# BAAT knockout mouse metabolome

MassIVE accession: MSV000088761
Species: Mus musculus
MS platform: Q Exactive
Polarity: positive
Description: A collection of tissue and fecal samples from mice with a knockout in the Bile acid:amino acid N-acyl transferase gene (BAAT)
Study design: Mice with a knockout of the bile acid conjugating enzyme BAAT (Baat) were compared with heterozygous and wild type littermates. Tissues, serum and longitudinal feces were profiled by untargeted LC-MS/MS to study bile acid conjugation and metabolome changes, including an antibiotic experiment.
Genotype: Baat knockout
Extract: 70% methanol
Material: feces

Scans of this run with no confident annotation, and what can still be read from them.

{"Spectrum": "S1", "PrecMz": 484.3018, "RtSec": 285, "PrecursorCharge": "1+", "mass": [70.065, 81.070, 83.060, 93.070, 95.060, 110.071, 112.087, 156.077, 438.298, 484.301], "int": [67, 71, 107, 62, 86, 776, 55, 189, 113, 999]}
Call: C24H42N3O7+; most likely C24H41N3O7 as [M+H]+. No structure assigned. Class: Carboxylic acids and derivatives. This scan alone may not settle the call. Estimated probability 0.75.
Fragment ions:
484.301 C24H42N3O7+ (precursor)
438.298 C23H40N3O5+
156.077 C6H10N3O2+
112.087 C5H10N3+
110.071 C5H8N3+
95.060 C5H7N2+
93.070 C7H9+
83.060 C4H7N2+
81.070 C6H9+
70.065 C4H8N+

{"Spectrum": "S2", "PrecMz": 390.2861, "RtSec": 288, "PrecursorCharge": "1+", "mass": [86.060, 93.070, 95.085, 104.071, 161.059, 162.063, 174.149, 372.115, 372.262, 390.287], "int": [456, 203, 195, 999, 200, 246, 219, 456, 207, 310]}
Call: Ion formula probably C20H40NO6+. This scan alone may not settle the call. Estimated probability 0.83.
Fragment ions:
390.287 C20H40NO6+ (precursor)
174.149 C9H20NO2+
161.059 C10H9O2+
104.071 C4H10NO2+
95.085 C7H11+
93.070 C7H9+
86.060 C4H8NO+

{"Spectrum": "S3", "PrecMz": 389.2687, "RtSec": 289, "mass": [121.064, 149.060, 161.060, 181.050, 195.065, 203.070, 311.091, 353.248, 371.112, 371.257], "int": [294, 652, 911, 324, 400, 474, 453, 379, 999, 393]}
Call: The ion is C24H37O4+. Class: Steroids and steroid derivatives. Estimated probability 0.98.
Fragment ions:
371.257 C24H35O3+
353.248 C24H33O2+
203.070 C12H11O3+
195.065 C10H11O4+
181.050 C9H9O4+
161.060 C10H9O2+
149.060 C9H9O2+
121.064 C8H9O+

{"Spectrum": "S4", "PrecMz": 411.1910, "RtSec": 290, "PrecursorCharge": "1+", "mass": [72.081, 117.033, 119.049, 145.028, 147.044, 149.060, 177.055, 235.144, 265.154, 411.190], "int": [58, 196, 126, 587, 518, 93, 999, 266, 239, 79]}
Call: Likely COc1cc(C=CC(=O)NCCCCNC(=O)C=Cc2ccc(O)cc2)ccc1O (C23H26N2O5, [M+H]+). Class: Cinnamic acids and derivatives. Estimated probability 0.73.
Ranked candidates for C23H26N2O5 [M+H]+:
73% COc1cc(C=CC(=O)NCCCCNC(=O)C=Cc2ccc(O)cc2)ccc1O
4% Coumaroyl feruloylputrescine, COc1cc(C=CC(=O)N(CCCCN)C(=O)C=Cc2ccc(O)cc2)ccc1O
23% other
Fragment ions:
411.190 C23H27N2O5+ (precursor)
265.154 C14H21N2O3+
235.144 C13H19N2O2+ from *NCCCCNC(=O)C=Cc1ccc(O)cc1
177.055 C10H9O3+ feruloyl acylium
149.060 C9H9O2+
147.044 C9H7O2+ coumaroyl acylium
145.028 C9H5O2+
119.049 C8H7O+ from *C=Cc1ccc(O)cc1
117.033 C8H5O+
72.081 C4H10N+

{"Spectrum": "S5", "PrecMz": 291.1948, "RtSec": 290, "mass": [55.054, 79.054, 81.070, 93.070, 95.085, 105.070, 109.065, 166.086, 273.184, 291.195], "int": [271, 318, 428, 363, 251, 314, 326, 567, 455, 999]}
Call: The ion is C18H27O3+. Estimated probability 1.00.
Fragment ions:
291.195 C18H27O3+ (precursor)
273.184 C18H25O2+
109.065 C7H9O+
105.070 C8H9+
95.085 C7H11+
93.070 C7H9+
81.070 C6H9+
79.054 C6H7+
55.054 C4H7+

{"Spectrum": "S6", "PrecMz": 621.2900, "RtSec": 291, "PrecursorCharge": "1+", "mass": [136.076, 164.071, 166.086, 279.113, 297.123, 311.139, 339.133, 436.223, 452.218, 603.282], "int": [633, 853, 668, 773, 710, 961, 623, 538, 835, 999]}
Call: C33H41N4O8+; most likely C33H40N4O8 as [M+H]+. No structure assigned. Estimated probability 0.71.
Fragment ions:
603.282 C33H39N4O7+
452.218 C25H30N3O5+
436.223 C25H30N3O4+
339.133 C19H19N2O4+
311.139 C18H19N2O3+
297.123 C17H17N2O3+
279.113 C17H15N2O2+
166.086 C9H12NO2+
164.071 C9H10NO2+
136.076 C8H10NO+

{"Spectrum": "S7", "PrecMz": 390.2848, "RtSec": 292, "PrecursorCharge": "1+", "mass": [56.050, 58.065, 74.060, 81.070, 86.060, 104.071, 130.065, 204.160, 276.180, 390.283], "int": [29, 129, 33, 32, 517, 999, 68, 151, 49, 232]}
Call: Ion formula probably C20H40NO6+. This scan alone may not settle the call. Estimated probability 0.73.
Fragment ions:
390.283 C20H40NO6+ (precursor)
276.180 C13H26NO5+
204.160 C10H22NO3+
130.065 C9H8N+
104.071 C4H10NO2+
86.060 C4H8NO+
58.065 C3H8N+

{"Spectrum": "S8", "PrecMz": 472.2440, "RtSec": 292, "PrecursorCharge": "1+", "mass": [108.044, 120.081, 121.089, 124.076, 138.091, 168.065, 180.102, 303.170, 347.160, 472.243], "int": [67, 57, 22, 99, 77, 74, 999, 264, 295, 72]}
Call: Ion formula probably C25H34N3O6+. This ion alone may not settle the call. Estimated probability 0.79.
Fragment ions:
472.243 C25H34N3O6+ (precursor)
347.160 C18H23N2O5+
303.170 C17H23N2O3+
180.102 C10H14NO2+
168.065 C8H10NO3+
138.091 C8H12NO+
124.076 C7H10NO+
120.081 C8H10N+
108.044 C6H6NO+

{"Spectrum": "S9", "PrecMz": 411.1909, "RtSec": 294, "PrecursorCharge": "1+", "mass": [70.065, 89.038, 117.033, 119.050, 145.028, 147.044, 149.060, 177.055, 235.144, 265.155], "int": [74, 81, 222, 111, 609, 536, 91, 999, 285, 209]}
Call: Likely COc1cc(C=CC(=O)NCCCCNC(=O)C=Cc2ccc(O)cc2)ccc1O (C23H26N2O5, [M+H]+). Class: Cinnamic acids and derivatives. Estimated probability 0.72.
Ranked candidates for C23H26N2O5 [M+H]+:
72% COc1cc(C=CC(=O)NCCCCNC(=O)C=Cc2ccc(O)cc2)ccc1O
4% Coumaroyl feruloylputrescine, COc1cc(C=CC(=O)N(CCCCN)C(=O)C=Cc2ccc(O)cc2)ccc1O
24% other
Fragment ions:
265.155 C14H21N2O3+
235.144 C13H19N2O2+ from *NCCCCNC(=O)C=Cc1ccc(O)cc1
177.055 C10H9O3+ feruloyl acylium
149.060 C9H9O2+
147.044 C9H7O2+ coumaroyl acylium
145.028 C9H5O2+
119.050 C8H7O+ from *C=Cc1ccc(O)cc1
117.033 C8H5O+
89.038 C7H5+
70.065 C4H8N+

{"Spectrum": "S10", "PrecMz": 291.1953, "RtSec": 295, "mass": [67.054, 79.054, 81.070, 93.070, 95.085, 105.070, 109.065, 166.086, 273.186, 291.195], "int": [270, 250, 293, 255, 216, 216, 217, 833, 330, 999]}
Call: The ion is C18H27O3+. Estimated probability 0.97.
Fragment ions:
291.195 C18H27O3+ (precursor)
109.065 C7H9O+
105.070 C8H9+
95.085 C7H11+
93.070 C7H9+
81.070 C6H9+
79.054 C6H7+
67.054 C5H7+

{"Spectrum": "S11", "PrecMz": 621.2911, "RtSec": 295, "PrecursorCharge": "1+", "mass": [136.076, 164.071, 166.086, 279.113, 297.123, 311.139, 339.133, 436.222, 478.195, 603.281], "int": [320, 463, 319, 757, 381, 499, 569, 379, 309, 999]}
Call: Ion formula probably C33H41N4O8+. Estimated probability 0.71.
Fragment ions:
603.281 C33H39N4O7+
436.222 C25H30N3O4+
339.133 C19H19N2O4+
311.139 C18H19N2O3+
297.123 C17H17N2O3+
279.113 C17H15N2O2+
166.086 C9H12NO2+
164.071 C9H10NO2+
136.076 C8H10NO+

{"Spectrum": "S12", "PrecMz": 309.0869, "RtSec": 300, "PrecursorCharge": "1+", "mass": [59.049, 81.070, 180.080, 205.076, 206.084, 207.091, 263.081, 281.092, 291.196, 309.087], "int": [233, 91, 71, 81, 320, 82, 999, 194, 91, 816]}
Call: Likely Flazin, O=C(O)c1cc2c([nH]c3ccccc32)c(-c2ccc(CO)o2)n1 (C17H12N2O4, [M+H]+). Class: Harmala alkaloids. Estimated probability 0.72.
Ranked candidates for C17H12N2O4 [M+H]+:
72% Flazin, O=C(O)c1cc2c([nH]c3ccccc32)c(-c2ccc(CO)o2)n1
28% other
Fragment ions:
309.087 C17H13N2O4+ (precursor)
281.092 C16H13N2O3+
263.081 C16H11N2O2+
207.091 C14H11N2+
206.084 C14H10N2+•
205.076 C14H9N2+
180.080 C13H10N+

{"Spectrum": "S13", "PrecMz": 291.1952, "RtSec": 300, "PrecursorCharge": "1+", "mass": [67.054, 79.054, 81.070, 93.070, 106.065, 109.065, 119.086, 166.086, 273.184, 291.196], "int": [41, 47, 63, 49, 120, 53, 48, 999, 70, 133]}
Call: The ion is C18H27O3+. Much of the strong signal is not assigned to this ion.

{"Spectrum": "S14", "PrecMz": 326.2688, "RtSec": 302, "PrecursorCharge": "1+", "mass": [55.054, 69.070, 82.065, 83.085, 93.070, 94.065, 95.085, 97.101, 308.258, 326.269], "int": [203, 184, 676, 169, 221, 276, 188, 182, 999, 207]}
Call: A weak lead: SPB 19:3;O3, C19H35NO3, [M+H]+. Estimated probability 0.75.
Fragment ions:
326.269 C19H36NO3+ (precursor)
308.258 C19H34NO2+
97.101 C7H13+
95.085 C7H11+
94.065 C6H8N+
93.070 C7H9+
83.085 C6H11+
82.065 C5H8N+
69.070 C5H9+
55.054 C4H7+

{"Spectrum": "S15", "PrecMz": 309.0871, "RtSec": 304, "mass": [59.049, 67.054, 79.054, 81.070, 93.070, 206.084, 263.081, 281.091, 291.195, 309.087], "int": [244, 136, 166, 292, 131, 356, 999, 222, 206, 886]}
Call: Likely Flazin, O=C(O)c1cc2c([nH]c3ccccc32)c(-c2ccc(CO)o2)n1 (C17H12N2O4, [M+H]+). Class: Harmala alkaloids. Estimated probability 0.71.
Ranked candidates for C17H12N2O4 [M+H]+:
71% Flazin, O=C(O)c1cc2c([nH]c3ccccc32)c(-c2ccc(CO)o2)n1
29% other
Fragment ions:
309.087 C17H13N2O4+ (precursor)
281.091 C16H13N2O3+
263.081 C16H11N2O2+
206.084 C14H10N2+•
79.054 C6H7+
67.054 C5H7+

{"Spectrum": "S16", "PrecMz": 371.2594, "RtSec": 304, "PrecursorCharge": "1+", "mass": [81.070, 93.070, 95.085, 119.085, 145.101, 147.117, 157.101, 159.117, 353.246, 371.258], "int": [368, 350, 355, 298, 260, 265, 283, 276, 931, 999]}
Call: Small ions: 159.117 C12H15+, 157.101 C12H13+, 147.117 C11H15+, 145.101 C11H13+, 95.085 C7H11+, 93.070 C7H9+, 81.070 C6H9+.

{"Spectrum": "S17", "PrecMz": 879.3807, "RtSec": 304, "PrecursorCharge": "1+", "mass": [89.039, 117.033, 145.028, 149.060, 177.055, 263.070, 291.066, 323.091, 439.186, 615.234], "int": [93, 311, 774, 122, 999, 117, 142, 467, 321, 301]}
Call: C48H55N4O12+; most likely C48H54N4O12 as [M+H]+. No structure assigned. Estimated probability 0.88.
Fragment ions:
615.234 C34H35N2O9+
439.186 C24H27N2O6+
323.091 C19H15O5+
263.070 C17H11O3+
177.055 C10H9O3+
149.060 C9H9O2+
145.028 C9H5O2+
117.033 C8H5O+
89.039 C7H5+

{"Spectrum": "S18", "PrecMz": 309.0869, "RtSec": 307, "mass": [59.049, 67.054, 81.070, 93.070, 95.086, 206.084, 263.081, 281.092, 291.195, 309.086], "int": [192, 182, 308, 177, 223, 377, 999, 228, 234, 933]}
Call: Likely Flazin, O=C(O)c1cc2c([nH]c3ccccc32)c(-c2ccc(CO)o2)n1 (C17H12N2O4, [M+H]+).

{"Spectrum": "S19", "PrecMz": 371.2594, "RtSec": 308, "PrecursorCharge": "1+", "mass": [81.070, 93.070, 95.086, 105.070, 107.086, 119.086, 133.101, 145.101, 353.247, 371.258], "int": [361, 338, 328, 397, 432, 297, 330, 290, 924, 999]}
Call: Small ions: 145.101 C11H13+, 133.101 C10H13+, 119.086 C9H11+, 107.086 C8H11+, 105.070 C8H9+, 95.086 C7H11+, 93.070 C7H9+, 81.070 C6H9+.

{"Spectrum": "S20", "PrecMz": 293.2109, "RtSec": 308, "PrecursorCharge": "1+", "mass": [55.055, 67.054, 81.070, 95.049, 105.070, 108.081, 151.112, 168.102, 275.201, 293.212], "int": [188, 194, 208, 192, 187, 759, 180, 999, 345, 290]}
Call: The ion is C18H29O3+. Class: Fatty Acyls. Estimated probability 1.00.
Fragment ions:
293.212 C18H29O3+ (precursor)
275.201 C18H27O2+
151.112 C10H15O+
105.070 C8H9+
95.049 C6H7O+
81.070 C6H9+
67.054 C5H7+
55.055 C4H7+

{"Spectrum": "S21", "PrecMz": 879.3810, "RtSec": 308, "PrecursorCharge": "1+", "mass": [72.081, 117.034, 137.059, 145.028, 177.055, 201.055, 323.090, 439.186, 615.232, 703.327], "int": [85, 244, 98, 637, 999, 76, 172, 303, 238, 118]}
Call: C48H55N4O12+; most likely C48H54N4O12 as [M+H]+. No structure assigned. Estimated probability 0.87.
Fragment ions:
439.186 C24H27N2O6+
201.055 C12H9O3+
177.055 C10H9O3+
145.028 C9H5O2+
137.059 C8H9O2+
117.034 C8H5O+
72.081 C4H10N+

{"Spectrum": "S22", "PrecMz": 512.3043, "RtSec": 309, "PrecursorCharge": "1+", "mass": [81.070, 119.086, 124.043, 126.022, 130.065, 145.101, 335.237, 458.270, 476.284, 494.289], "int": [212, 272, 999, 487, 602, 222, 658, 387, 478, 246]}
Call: C27H46NO6S+; most likely C27H45NO6S as [M+H]+. No structure assigned. Class: Steroids and steroid derivatives. Estimated probability 0.87.
Ranked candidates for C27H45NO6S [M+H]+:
5% CC(CCC(=O)NCCS(C)(=O)=O)C1CCC2C3C(=O)CC4CC(O)CCC4(C)C3CC(O)C12C (in silico)
5% CC(CC(C)C1CCC2C3C(=O)CC4CC(O)CCC4(C)C3CCC12C)C(=O)NCCS(=O)(=O)O
3% CC(CCC(=O)NCCS(=O)(=O)O)C1CCC2C3C(=O)CC4(C)CC(O)CCC4(C)C3CCC12C
87% other
Fragment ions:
476.284 C27H42NO4S+
458.270 C24H42O6S+•
335.237 C24H31O+
145.101 C11H13+
130.065 C9H8N+
126.022 C2H8NO3S+
124.043 C3H10NO2S+
119.086 C9H11+
81.070 C6H9+

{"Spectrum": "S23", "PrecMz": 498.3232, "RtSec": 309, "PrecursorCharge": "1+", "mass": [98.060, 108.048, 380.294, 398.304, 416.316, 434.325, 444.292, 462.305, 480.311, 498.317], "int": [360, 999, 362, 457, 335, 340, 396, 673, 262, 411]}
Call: [M+H]+ of C27H47NO5S; best candidate, uncertain: CC(CCC(=O)NCCS(C)=O)C1CCC2C3C(O)CC4CC(O)CCC4(C)C3CC(O)C12C. Class: Steroids and steroid derivatives. Estimated probability 0.53.
Ranked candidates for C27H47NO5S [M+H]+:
53% CC(CCC(=O)NCCS(C)=O)C1CCC2C3C(O)CC4CC(O)CCC4(C)C3CC(O)C12C
47% other
Fragment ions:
462.305 C27H44NO3S+
444.292 C27H42NO2S+
434.325 C26H44NO4+
416.316 C26H42NO3+
380.294 C26H38NO+
108.048 C3H10NOS+
98.060 C5H8NO+

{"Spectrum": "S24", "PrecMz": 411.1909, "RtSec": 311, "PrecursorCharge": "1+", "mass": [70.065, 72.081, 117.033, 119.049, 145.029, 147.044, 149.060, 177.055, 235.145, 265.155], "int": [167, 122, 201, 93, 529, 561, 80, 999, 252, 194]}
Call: Likely COc1cc(C=CC(=O)NCCCCNC(=O)C=Cc2ccc(O)cc2)ccc1O (C23H26N2O5, [M+H]+). Class: Cinnamic acids and derivatives. Estimated probability 0.73.
Ranked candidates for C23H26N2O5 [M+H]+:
73% COc1cc(C=CC(=O)NCCCCNC(=O)C=Cc2ccc(O)cc2)ccc1O
4% Coumaroyl feruloylputrescine, COc1cc(C=CC(=O)N(CCCCN)C(=O)C=Cc2ccc(O)cc2)ccc1O
23% other
Fragment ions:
265.155 C14H21N2O3+
177.055 C10H9O3+ feruloyl acylium
149.060 C9H9O2+
147.044 C9H7O2+ coumaroyl acylium
145.029 C9H5O2+
119.049 C8H7O+ from *C=Cc1ccc(O)cc1
117.033 C8H5O+
72.081 C4H10N+
70.065 C4H8N+

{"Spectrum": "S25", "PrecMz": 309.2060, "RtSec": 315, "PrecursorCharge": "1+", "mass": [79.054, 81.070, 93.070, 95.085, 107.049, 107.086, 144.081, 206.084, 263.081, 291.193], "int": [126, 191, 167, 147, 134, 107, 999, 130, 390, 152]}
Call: The ion is C18H29O4+. This scan alone may not settle the call.

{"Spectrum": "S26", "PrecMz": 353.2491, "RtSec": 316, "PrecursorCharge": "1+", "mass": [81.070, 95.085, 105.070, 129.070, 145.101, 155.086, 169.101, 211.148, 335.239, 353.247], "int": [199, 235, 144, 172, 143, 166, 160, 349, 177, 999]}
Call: Ion formula probably C24H33O2+. Estimated probability 0.80.
Fragment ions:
353.247 C24H33O2+ (precursor)
211.148 C16H19+
169.101 C13H13+
155.086 C12H11+
145.101 C11H13+
129.070 C10H9+
105.070 C8H9+
95.085 C7H11+
81.070 C6H9+

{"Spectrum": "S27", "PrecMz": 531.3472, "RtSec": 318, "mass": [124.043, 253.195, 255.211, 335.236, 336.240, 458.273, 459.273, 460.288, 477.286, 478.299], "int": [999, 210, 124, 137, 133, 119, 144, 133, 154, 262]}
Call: Tentatively CC(CCC(=O)NCCS(C)(=O)=O)C1CCC2C3C(O)CC4CC(O)CCC4(C)C3CC(O)C12C or a related isomer (C27H47NO6S, [M+NH4]+). Class: Steroids and steroid derivatives. This scan alone may not settle the call. Estimated probability 0.51.
Ranked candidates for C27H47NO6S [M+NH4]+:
36% CC(CCC(=O)NCCS(C)(=O)=O)C1CCC2C3C(O)CC4CC(O)CCC4(C)C3CC(O)C12C
64% other
Fragment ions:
478.299 C27H44NO4S+
460.288 C27H42NO3S+
336.240 C19H32N2O3+•
255.211 C19H27+
253.195 C19H25+
124.043 C3H10NO2S+

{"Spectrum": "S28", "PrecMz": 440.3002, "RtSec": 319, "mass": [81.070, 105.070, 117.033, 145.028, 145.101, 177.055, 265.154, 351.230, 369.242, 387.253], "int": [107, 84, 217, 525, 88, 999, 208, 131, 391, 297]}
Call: C24H42NO6+; most likely C24H38O6 as [M+NH4]+. No structure assigned. Class: Steroids and steroid derivatives. This scan alone may not settle the call. Estimated probability 0.88.
Ranked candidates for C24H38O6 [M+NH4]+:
8% CC(CCC(=O)O)C1CCC2C3C(O)CC4CC(O)CCC4(C)C3C(=O)C(O)C12C
6% CC(CCC(=O)O)C1CCC2C3C(O)CC4CC(O)CCC4(C)C3CC(=O)OC12C
3% CC(CCC(=O)O)C1CCC2C3C(O)C(=O)C4CC(O)CCC4(C)C3CC(O)C12C
3% CC(CC(O)C(=O)O)C1CCC2C3C(O)CC4CC(=O)CCC4(C)C3CC(O)C12C (in silico)
3% CC(CCC(=O)O)C1CCC2C3C(O)CC4CC(O)CCC4(C)C3(O)CC(=O)C12C
77% other
Fragment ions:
387.253 C24H35O4+
369.242 C24H33O3+
177.055 C10H9O3+
145.101 C11H13+
145.028 C9H5O2+
117.033 C8H5O+
105.070 C8H9+
81.070 C6H9+

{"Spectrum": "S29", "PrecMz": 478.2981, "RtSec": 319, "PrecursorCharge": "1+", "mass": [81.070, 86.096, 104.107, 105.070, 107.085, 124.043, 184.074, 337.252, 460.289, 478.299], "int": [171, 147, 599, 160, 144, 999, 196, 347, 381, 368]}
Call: Ion formula probably C27H44NO4S+. This scan alone may not settle the call. Estimated probability 0.83.
Fragment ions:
478.299 C27H44NO4S+ (precursor)
460.289 C27H42NO3S+
337.252 C24H33O+
184.074 C9H12O4+•
124.043 C3H10NO2S+
107.085 C8H11+
105.070 C8H9+
104.107 C5H14NO+
86.096 C5H12N+
81.070 C6H9+

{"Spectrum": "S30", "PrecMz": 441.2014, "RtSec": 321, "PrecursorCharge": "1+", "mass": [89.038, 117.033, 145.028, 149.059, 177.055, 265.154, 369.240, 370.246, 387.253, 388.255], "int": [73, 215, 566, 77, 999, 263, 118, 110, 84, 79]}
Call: Likely Diferuloyl putrescine, COc1cc(C=CC(=O)NCCCCNC(=O)C=Cc2ccc(O)c(OC)c2)ccc1O (C24H28N2O6, [M+H]+). Class: Cinnamic acids and derivatives. Estimated probability 0.83.
Ranked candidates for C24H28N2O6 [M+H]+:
83% Diferuloyl putrescine, COc1cc(C=CC(=O)NCCCCNC(=O)C=Cc2ccc(O)c(OC)c2)ccc1O
17% other
Fragment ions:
265.154 C14H21N2O3+ from *NCCCCNC(=O)C=Cc1ccc(O)c(OC)c1
177.055 C10H9O3+ feruloyl acylium
149.059 C9H9O2+ from *C=Cc1ccc(O)c(OC)c1
145.028 C9H5O2+
117.033 C8H5O+
89.038 C7H5+

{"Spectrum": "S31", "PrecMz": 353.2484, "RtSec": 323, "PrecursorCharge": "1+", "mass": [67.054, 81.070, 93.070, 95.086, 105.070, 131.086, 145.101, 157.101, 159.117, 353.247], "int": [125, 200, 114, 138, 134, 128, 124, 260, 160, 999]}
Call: Ion formula probably C24H33O2+. Class: Steroids and steroid derivatives. Estimated probability 0.81.
Fragment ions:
353.247 C24H33O2+ (precursor)
159.117 C12H15+
157.101 C12H13+
145.101 C11H13+
131.086 C10H11+
105.070 C8H9+
95.086 C7H11+
93.070 C7H9+
81.070 C6H9+
67.054 C5H7+

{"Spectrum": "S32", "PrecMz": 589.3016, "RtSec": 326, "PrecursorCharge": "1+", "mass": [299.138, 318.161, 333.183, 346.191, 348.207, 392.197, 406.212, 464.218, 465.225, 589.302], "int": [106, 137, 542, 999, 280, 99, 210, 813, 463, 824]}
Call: C33H41N4O6+; most likely C33H40N4O6 as [M+H]+. No structure assigned. Class: Tetrapyrroles and derivatives. Estimated probability 0.85.
Ranked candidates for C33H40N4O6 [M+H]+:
10% CC=C1C(=CC2=NC(=Cc3[nH]c(CC4NC(=O)C(CC)=C4C)c(C)c3CCC(=O)O)C(CCC(=O)O)=C2C)NC(=O)C1C (in silico)
90% other
Fragment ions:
589.302 C33H41N4O6+ (precursor)
465.225 C26H31N3O5+•
464.218 C26H30N3O5+
406.212 C24H28N3O3+
392.197 C23H26N3O3+
348.207 C22H26N3O+
346.191 C22H24N3O+
333.183 C21H23N3O+•
318.161 C20H20N3O+

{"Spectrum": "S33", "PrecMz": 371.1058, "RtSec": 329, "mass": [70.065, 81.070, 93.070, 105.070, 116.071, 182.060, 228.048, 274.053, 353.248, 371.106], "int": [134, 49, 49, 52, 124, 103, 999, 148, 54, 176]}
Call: Ion formula probably C19H19N2O4S+. Class: Carboxylic acids and derivatives. Estimated probability 0.75.
Fragment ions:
371.106 C19H19N2O4S+ (precursor)
274.053 C14H12NO3S+
228.048 C13H10NOS+
182.060 C12H8NO+
116.071 C5H10NO2+
105.070 C8H9+
93.070 C7H9+
81.070 C6H9+
70.065 C4H8N+

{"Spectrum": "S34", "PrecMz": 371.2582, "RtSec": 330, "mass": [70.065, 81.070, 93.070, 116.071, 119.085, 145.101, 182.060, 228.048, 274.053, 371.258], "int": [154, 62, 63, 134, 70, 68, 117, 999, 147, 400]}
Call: Small ions: 145.101 C11H13+, 119.085 C9H11+, 116.071 C5H10NO2+, 93.070 C7H9+, 81.070 C6H9+, 70.065 C4H8N+. Possible markers: 70.065 (proline immonium).
